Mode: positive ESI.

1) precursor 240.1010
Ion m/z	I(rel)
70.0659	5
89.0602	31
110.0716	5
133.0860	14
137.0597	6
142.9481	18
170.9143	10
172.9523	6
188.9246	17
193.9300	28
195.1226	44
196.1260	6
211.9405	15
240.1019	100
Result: Ion formula probably C7H18N3O4S+. Another ion of the same compound would help confirm this. Eluted at 0.5 min.

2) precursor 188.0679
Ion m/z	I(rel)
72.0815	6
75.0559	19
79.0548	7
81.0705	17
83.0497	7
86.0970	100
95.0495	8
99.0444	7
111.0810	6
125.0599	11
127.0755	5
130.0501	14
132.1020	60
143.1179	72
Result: Ion formula probably C9H11NNaO2+. Another ion of the same compound would help confirm this. Some main peaks are unassigned, so the spectrum may be mixed. Eluted at 0.6 min.

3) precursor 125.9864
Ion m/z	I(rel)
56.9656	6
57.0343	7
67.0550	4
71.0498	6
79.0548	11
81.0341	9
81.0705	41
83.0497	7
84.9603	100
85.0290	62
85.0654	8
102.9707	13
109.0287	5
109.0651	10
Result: Not annotated. Eluted at 0.6 min.

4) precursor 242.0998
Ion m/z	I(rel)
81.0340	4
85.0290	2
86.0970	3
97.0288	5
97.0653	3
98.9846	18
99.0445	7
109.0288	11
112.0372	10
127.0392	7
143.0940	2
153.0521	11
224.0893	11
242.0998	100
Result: Fragments: 224.0893 C9H15NNaO4+, 153.0521 C6H10NaO3+. Likely pantothenic acid, CC(C)(CO)C(O)C(=O)NCCC(=O)O (C9H17NO5, [M+Na]+). Eluted at 0.6 min.
Possible structures for C9H17NO5 [M+Na]+ (probability): pantothenic acid, CC(C)(CO)C(O)C(=O)NCCC(=O)O (0.79); something else (0.21)

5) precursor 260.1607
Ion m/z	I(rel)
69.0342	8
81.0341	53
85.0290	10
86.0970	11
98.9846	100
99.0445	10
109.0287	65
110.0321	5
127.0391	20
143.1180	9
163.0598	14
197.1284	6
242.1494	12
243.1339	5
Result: Main product ions: 127.0391 C6H7O3+, 109.0287 C6H5O2+, 86.0970 C5H12N+, 81.0341 C5H5O+. Likely formula C11H21N3O4 ([M+H]+, ion C11H22N3O4+). Likely class: Carboxylic acids and derivatives. Eluted at 0.6 min.
Possible structures for C11H21N3O4 [M+H]+ (probability): Gln-Leu, CC(C)CC(NC(=O)C(N)CCC(N)=O)C(=O)O (0.14); something else (0.86)

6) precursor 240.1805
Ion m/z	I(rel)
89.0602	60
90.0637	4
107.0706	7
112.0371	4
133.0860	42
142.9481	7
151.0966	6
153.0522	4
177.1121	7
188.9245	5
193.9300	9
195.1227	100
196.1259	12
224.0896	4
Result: Fragments: 195.1227 C8H19O5+, 177.1121 C8H17O4+, 151.0966 C6H15O4+, 107.0706 C4H11O3+, 89.0602 C4H9O2+. Likely 3,6,9,12-Tetraoxatetradecan-1-ol, CCOCCOCCOCCOCCO (C10H22O5, [M+NH4]+). Likely class: Organooxygen compounds. Eluted at 0.6 min.
Possible structures for C10H22O5 [M+NH4]+ (probability): 3,6,9,12-Tetraoxatetradecan-1-ol, CCOCCOCCOCCOCCO (0.72); something else (0.28)

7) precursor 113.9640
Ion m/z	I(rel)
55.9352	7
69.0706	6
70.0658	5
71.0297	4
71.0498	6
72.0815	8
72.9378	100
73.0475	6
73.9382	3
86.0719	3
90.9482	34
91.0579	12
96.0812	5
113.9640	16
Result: Likely iron adduct ion: FeC2H4NO+. Eluted at 0.6 min.

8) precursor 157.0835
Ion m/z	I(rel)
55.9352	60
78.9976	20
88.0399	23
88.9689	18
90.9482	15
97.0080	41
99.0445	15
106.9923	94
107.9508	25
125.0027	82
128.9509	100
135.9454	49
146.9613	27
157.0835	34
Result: Ion formula C6H14NaO3+; adduct and structure open. Another ion of the same compound would help confirm this. Some main peaks are unassigned, so the spectrum may be mixed. Eluted at 0.6 min.

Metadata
Species: Homo sapiens
MS platform: Q Exactive
Study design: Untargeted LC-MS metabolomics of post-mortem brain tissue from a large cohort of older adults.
Material: brain tissue
Study: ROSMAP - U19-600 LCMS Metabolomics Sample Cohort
